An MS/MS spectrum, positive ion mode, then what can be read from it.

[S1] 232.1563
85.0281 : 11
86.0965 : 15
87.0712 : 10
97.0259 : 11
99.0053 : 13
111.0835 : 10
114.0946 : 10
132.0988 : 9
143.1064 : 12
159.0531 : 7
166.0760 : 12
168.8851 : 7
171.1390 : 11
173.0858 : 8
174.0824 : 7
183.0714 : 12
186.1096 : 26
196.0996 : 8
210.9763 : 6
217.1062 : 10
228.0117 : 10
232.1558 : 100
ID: Ion formula probably C11H22NO4+. This scan alone may not settle the call. It comes off at 0.8 min.

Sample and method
Species: Homo sapiens
Acquired on: maXis
Preparation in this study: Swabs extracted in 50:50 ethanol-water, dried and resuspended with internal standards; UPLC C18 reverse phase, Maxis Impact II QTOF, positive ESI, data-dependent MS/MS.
Sample: material: skin swab, armpit; method: reverse phase C18, positive ESI, Maxis Impact II; clinical group: healthy; time: Week 11
Title: Lululemon clothes study
